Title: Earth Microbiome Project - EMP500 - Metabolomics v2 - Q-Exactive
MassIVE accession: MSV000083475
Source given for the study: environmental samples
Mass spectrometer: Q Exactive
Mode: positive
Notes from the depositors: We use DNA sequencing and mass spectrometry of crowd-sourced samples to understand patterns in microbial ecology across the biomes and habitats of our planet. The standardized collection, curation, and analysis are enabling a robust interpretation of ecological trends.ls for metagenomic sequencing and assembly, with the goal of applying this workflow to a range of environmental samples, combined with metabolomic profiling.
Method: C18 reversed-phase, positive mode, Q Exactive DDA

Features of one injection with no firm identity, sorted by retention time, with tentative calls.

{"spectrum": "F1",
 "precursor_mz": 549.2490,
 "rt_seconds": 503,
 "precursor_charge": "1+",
 "peaks": [[549.2480,999,"C33H33N4O4+ (precursor)"],[477.2659,313,"C31H33N4O+ (loss of C2O3)"],[503.2431,283,"C32H31N4O2+ (loss of CH2O2)"],[521.2530,171,"C32H33N4O3+ (loss of CO)"],[505.2569,137],[476.2228,99,"C32H30NO3+ (loss of CH3N3O)"],[329.2066,72],[347.2606,61],[177.0043,54],[131.8771,53],[329.8593,47]]}
Call: Best ion formula, uncertain: C33H33N4O4+.
Candidates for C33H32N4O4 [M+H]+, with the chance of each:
- C=Cc1c(C)c2cc3nc4c5c6[nH]c(cc7nc(cc1[nH]2)C(C)=C7CC)c(C)c6C(=O)OC5(O)C(=O)CCC4C3C (0.09)
- C=CC1=C(C)c2cc3[nH]c(c4c5[nH]c(cc6nc(cc1n2)C(C)=C6CC)c(C)c5C(=O)OC4=O)C(CCC=O)C3C (in silico) (0.05)
- something else (0.86)

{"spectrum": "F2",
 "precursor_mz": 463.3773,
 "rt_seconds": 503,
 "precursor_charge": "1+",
 "peaks": [[431.3517,999,"C28H47O3+ (loss of CH4O)"],[177.1273,209,"C12H17O+"],[327.2267,155],[69.0702,152,"C5H9+"],[135.0803,113,"C9H11O+"],[107.0855,106,"C8H11+"],[81.0701,88,"C6H9+"],[93.0698,83,"C7H9+"],[95.0857,82,"C7H11+"],[121.1009,74,"C9H13+"],[83.0855,70,"C6H11+"],[445.3238,64],[209.1535,61,"C13H21O2+"],[97.1010,61,"C7H13+"],[135.1158,54],[191.1413,51],[149.1318,49,"C11H17+"],[165.0894,46],[109.1006,46,"C8H13+"],[101.0955,44,"C6H13O+"],[419.3461,44]]}
Call: Best ion formula, uncertain: C29H51O4+. A better scan would help confirm this.
Candidates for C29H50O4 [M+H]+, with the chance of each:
- Alpha-Tocospiro A, CC(=O)C1(O)C(C)=C(C)C(=O)C12CCC(C)(CCCC(C)CCCC(C)CCCC(C)C)O2 (0.06)
- CC1=C(C)C(=O)C2(CCC(C)(O)CCCC(C)CCCC(C)CCCC(C)C)OC2(C)C1=O (0.04)
- CC(=O)C12OC(C)(CCCC(C)CCCC(C)CCCC(C)C)CCC1(O)C(=O)C(C)=C2C (0.03)
- CC1=C(CCC(C)(O)CCCC(C)CCCC(C)CCCC(C)C)C(=O)C2(C)OC2(C)C1=O (0.03)
- something else (0.84)

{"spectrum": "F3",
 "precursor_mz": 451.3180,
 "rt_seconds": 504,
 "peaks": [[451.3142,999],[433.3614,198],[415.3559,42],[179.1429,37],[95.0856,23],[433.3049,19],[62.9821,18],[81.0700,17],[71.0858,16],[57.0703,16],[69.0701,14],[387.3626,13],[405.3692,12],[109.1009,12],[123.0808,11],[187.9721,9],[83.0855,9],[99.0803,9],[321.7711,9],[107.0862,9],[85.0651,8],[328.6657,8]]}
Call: By mass alone: 123.0808 C8H11O+, 109.1009 C8H13+, 95.0856 C7H11+, 81.0700 C6H9+, 71.0858 C5H11+, 69.0701 C5H9+, 57.0703 C4H9+.

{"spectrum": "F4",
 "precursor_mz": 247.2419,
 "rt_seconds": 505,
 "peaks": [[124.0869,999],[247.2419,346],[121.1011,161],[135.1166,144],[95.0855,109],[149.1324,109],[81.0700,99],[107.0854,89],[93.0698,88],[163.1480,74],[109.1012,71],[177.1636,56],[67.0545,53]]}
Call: Ion formula C18H31+; adduct and structure open. Much of the strong signal is not assigned to this ion.

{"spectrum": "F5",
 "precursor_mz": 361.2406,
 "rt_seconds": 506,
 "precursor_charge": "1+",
 "peaks": [[143.0161,999,"C6H7O2S+"],[55.0183,666,"C3H3O+"],[115.0212,281,"C5H7OS+"],[175.0422,130,"C7H11O3S+ (loss of C12H26O)"],[89.0056,104,"C3H5OS+"],[137.0596,44,"C8H9O2+"],[57.0703,44,"C4H9+"]]}
Call: [M+H]+ of C19H36O4S; a weak lead is methyl 3-(3-dodecoxy-3-oxopropyl)sulfanylpropanoate, CCCCCCCCCCCCOC(=O)CCSCCC(=O)OC or something close to it. Class: Carboxylic acids and derivatives.
Candidates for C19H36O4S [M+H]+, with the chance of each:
- methyl 3-(3-dodecoxy-3-oxopropyl)sulfanylpropanoate, CCCCCCCCCCCCOC(=O)CCSCCC(=O)OC (0.68)
- something else (0.32)

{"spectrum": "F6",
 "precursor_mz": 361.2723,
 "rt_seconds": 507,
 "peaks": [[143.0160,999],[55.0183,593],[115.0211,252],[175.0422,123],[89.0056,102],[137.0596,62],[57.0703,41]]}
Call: Best ion formula, uncertain: C23H37O3+. A better scan would help confirm this. Much of the strong signal is not assigned to this ion.

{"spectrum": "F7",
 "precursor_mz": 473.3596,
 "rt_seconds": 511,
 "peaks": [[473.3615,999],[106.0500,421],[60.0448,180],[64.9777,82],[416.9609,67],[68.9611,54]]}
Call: By mass alone: 106.0500 C3H8NO3+, 60.0448 C2H6NO+.

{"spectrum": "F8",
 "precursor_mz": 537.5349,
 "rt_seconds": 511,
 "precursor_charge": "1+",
 "peaks": [[282.2790,999,"C18H36NO+"],[281.2951,269,"C18H37N2+"],[299.3060,183,"C18H39N2O+"],[537.5353,58,"C34H69N2O2+ (precursor)"]]}
Call: Likely N-[2-(hexadecanoylamino)ethyl]hexadecanamide, CCCCCCCCCCCCCCCC(=O)NCCNC(=O)CCCCCCCCCCCCCCC or a close isomer (C34H68N2O2, [M+H]+). Class: Fatty Acyls.
Candidates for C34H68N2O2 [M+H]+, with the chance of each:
- N-[2-(hexadecanoylamino)ethyl]hexadecanamide, CCCCCCCCCCCCCCCC(=O)NCCNC(=O)CCCCCCCCCCCCCCC (0.73)
- 2-hexyl-N-[2-(2-hexyldecanoylamino)ethyl]decanamide, CCCCCCCCC(CCCCCC)C(=O)NCCNC(=O)C(CCCCCC)CCCCCCCC (0.04)
- something else (0.23)

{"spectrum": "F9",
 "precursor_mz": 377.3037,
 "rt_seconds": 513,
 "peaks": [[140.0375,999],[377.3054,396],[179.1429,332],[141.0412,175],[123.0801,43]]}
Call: Ion formula C24H41O3+; adduct and structure open. A better scan would help confirm this. Much of the strong signal is not assigned to this ion.

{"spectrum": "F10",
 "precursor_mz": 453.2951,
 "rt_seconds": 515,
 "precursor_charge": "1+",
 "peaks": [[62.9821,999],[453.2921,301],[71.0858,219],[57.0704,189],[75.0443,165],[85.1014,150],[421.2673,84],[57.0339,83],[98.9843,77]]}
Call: By mass alone: 85.1014 C6H13+, 75.0443 C3H7O2+, 71.0858 C5H11+, 57.0339 C3H5O+.

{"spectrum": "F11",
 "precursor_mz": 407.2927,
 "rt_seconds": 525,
 "peaks": [[155.0104,999],[98.9842,806],[95.0855,504,"C7H11+"],[57.0703,423,"C4H9+"],[81.0701,404,"C6H9+"],[121.1010,316,"C9H13+"],[389.3416,314],[71.0858,313,"C5H11+"],[109.1010,267,"C8H13+"],[135.1170,202,"C10H15+"],[371.3297,196],[67.0546,193,"C5H7+"],[119.0859,178,"C9H11+"],[85.1012,167,"C6H13+"],[83.0856,166,"C6H11+"],[97.1012,166,"C7H13+"],[69.0702,150,"C5H9+"],[123.0804,147,"C8H11O+"],[93.0700,143,"C7H9+"],[107.0853,143,"C8H11+"],[105.0697,116,"C8H9+"],[133.1011,110,"C10H13+"]]}
Call: Best ion formula, uncertain: C28H39O2+. A better scan would help confirm this.

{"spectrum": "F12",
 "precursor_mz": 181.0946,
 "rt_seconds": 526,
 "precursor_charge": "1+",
 "peaks": [[181.0948,999,"C7H14N2NaO2+ (precursor)"],[116.9717,415],[140.0681,320,"C5H11NNaO2+ (loss of C2H3N)"],[83.0857,212,"C6H11+ (loss of CH3N2NaO2)"],[163.1479,172],[107.0856,168],[121.1009,159],[81.0699,147,"C6H9+ (loss of CH5N2NaO2)"],[55.0548,138,"C4H7+ (loss of C3H7N2NaO2)"],[95.0855,135,"C7H11+ (loss of H3N2NaO2)"],[108.0056,116,"C3H3NNaO2+ (loss of C4H11N)"],[163.1120,111],[97.1014,98,"C7H13+ (loss of HN2NaO2)"],[97.0648,98,"C6H9O+ (loss of CH5N2NaO)"],[111.0438,97,"C6H7O2+ (loss of CH7N2Na)"],[125.0592,96,"C7H9O2+ (loss of H5N2Na)"],[79.0542,95,"C6H7+ (loss of CH7N2NaO2)"],[139.9872,95],[96.0783,91,"C4H11NNa+ (loss of C3H3NO2)"],[93.0700,89,"C7H9+ (loss of H5N2NaO2)"],[69.0701,80,"C5H9+ (loss of C2H5N2NaO2)"],[91.8683,74]]}
Call: Likely formula C7H14N2O2 ([M+Na]+, ion C7H14N2NaO2+). A better scan would help confirm this.

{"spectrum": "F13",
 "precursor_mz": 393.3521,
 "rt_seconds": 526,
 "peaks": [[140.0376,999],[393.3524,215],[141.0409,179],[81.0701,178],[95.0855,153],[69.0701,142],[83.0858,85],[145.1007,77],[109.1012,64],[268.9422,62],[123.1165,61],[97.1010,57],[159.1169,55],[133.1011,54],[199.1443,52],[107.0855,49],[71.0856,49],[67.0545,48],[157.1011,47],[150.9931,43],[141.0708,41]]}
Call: By mass alone: 159.1169 C12H15+, 145.1007 C11H13+, 133.1011 C10H13+, 123.1165 C9H15+, 109.1012 C8H13+, 97.1010 C7H13+, 95.0855 C7H11+, 83.0858 C6H11+, 81.0701 C6H9+, 69.0701 C5H9+.

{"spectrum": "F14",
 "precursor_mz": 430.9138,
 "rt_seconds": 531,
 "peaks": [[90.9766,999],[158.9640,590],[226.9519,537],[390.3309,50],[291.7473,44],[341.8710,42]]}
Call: Probably not a sample metabolite as such: salt cluster ion, C6H6O12Na7+.

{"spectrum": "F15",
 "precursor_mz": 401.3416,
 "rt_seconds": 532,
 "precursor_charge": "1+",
 "peaks": [[401.3413,999,"C27H45O2+ (precursor)"],[81.0700,119,"C6H9+"],[95.0855,112,"C7H11+"],[175.1117,86,"C12H15O+"],[383.3302,85,"C27H43O+ (loss of H2O)"],[109.1011,52,"C8H13+"],[365.3207,49,"C27H41+ (loss of 2 H2O)"],[121.1010,41,"C9H13+"],[159.1168,40,"C12H15+"],[107.0855,40,"C8H11+"],[157.1013,38,"C12H13+"],[111.1165,37,"C8H15+"],[133.1011,37,"C10H13+"],[145.1011,34,"C11H13+"],[135.1171,34,"C10H15+"],[147.1164,33,"C11H15+"],[173.1321,31,"C13H17+"],[189.1274,25,"C13H17O+"],[93.0698,24,"C7H9+"],[83.0857,24,"C6H11+"],[123.1167,23,"C9H15+"],[69.0702,23,"C5H9+"]]}
Call: Likely 7-Oxocholesterol, CC(C)CCCC(C)C1CCC2C3C(=O)C=C4CC(O)CCC4(C)C3CCC12C or a close isomer (C27H44O2, [M+H]+). Class: Steroids and steroid derivatives.
Candidates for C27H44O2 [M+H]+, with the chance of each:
- 7-Oxocholesterol, CC(C)CCCC(C)C1CCC2C3C(=O)C=C4CC(O)CCC4(C)C3CCC12C (0.45)
- CC(C)CCCC(C)C1CCC2C3C(=O)C4OC45CCCCC5(C)C3CCC12C (0.06)
- 7-Dehydrocholesterol 5,6-oxide, CC(C)CCCC(C)C1CCC2C3=CC4OC45CC(O)CCC5(C)C3CCC21C (0.04)
- something else (0.45)

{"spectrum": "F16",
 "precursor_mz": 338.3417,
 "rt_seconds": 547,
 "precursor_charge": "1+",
 "peaks": [[338.3416,999,"C22H44NO+ (precursor)"],[97.1011,656,"C7H13+"],[83.0856,642,"C6H11+"],[69.0702,606,"C5H9+"],[57.0704,456,"C4H9+"],[135.1167,386,"C10H15+"],[95.0855,382,"C7H11+"],[303.3044,370,"C22H39+ (loss of H2O + NH3)"],[321.3154,353,"C22H41O+ (loss of NH3)"],[71.0858,342,"C5H11+"],[81.0700,324,"C6H9+"],[109.1012,293,"C8H13+"],[111.1168,246,"C8H15+"],[114.0913,229,"C6H12NO+"],[121.1010,228,"C9H13+"],[100.0757,196,"C5H10NO+"],[149.1325,194,"C11H17+ (loss of C11H27NO)"],[55.0547,185,"C4H7+"],[111.0804,178,"C7H11O+"],[85.1012,170,"C6H13+"],[93.0697,170,"C7H9+"],[107.0857,160,"C8H11+"]]}
Call: Likely formula C22H43NO ([M+H]+, ion C22H44NO+). Class: Fatty Acyls.

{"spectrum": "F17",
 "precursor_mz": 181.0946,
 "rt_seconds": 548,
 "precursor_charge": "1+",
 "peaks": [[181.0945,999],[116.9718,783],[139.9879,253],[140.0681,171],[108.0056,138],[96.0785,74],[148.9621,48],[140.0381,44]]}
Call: Best ion formula, uncertain: C7H14N2NaO2+.

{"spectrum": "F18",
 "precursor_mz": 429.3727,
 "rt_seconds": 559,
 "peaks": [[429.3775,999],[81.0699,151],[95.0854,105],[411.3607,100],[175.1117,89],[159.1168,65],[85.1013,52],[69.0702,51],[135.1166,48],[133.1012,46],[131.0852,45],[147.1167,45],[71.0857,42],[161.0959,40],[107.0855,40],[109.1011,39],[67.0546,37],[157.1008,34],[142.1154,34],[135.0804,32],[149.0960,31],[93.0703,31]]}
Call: By mass alone: 159.1168 C12H15+, 157.1008 C12H13+, 149.0960 C10H13O+, 147.1167 C11H15+, 135.1166 C10H15+, 135.0804 C9H11O+, 133.1012 C10H13+, 131.0852 C10H11+, 109.1011 C8H13+, 107.0855 C8H11+, 95.0854 C7H11+, 93.0703 C7H9+, 85.1013 C6H13+, 81.0699 C6H9+, 71.0857 C5H11+, 69.0702 C5H9+, 67.0546 C5H7+.

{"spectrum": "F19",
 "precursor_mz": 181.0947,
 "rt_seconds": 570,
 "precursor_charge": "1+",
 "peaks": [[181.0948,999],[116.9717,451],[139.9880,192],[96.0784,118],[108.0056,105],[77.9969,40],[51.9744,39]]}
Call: Best ion formula, uncertain: C7H14N2NaO2+.

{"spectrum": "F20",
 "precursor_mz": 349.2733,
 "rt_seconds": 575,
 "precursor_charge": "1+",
 "peaks": [[349.2736,999,"C22H37O3+ (precursor)"],[179.1433,575,"C12H19O+ (loss of C10H18O2)"],[123.0805,237,"C8H11O+"],[293.2090,157],[331.2624,113,"C22H35O2+ (loss of H2O)"],[202.1425,85],[265.2618,80],[90.0398,68],[73.9764,54],[56.9896,50]]}
Call: Likely formula C22H36O3 ([M+H]+, ion C22H37O3+). A better scan would help confirm this.
Candidates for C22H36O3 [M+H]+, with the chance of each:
- 12,15-Epoxy-13,14-dimethyleicosa-10,12,14-trienoic acid, CCCCCc1oc(C=CCCCCCCCCC(=O)O)c(C)c1C (0.45)
- 10-(4-octylfuran-3-yl)dec-8-enoic acid, CCCCCCCCc1cocc1CC=CCCCCCCC(=O)O (0.04)
- something else (0.51)

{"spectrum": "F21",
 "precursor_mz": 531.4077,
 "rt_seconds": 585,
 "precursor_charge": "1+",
 "peaks": [[105.0004,999,"C3H5O2S+"],[57.0704,272,"C4H9+"],[73.0286,220,"C3H5O2+"],[71.0858,214,"C5H11+"],[85.1013,148,"C6H13+"],[123.0109,64,"C3H7O3S+"],[97.1012,62,"C7H13+"],[69.0701,49,"C5H9+"],[83.0857,43,"C6H11+"],[77.0059,43,"C2H5OS+"],[111.1170,42,"C8H15+"],[345.2085,41,"C18H33O4S+ (loss of C12H26O)"]]}
Call: Likely CCCCCCCCCCCCOC(=O)CCSCCC(=O)OCCCCCCC(O)CCCCC or a close isomer (C30H58O5S, [M+H]+). Class: Carboxylic acids and derivatives.
Candidates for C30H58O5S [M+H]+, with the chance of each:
- Didodecyl 3,3'-sulphinylbispropionate, CCCCCCCCCCCCOC(=O)CC[S+]([O-])CCC(=O)OCCCCCCCCCCCC (0.30)
- CCCCCCCCCCCCOC(=O)CCSCCC(=O)OCCCCCCC(O)CCCCC (0.05)
- CCCCCCCCCCCCOC(=O)CCSCC(O)C(=O)OCCCCCCCCCCCC (0.04)
- CC(C)CCCCCCCCCOC(=O)CC[S+]([O-])CCC(=O)OCCCCCCCCCC(C)C (in silico) (0.03)
- CCCCCCCCCCCCOC(=O)CCSCCC(=O)OCCCCCCCCCCCCO (in silico) (0.03)
- something else (0.55)

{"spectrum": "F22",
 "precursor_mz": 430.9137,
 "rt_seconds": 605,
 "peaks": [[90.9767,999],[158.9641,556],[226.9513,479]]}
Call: Probably not a sample metabolite as such: salt cluster ion, C6H6O12Na7+.
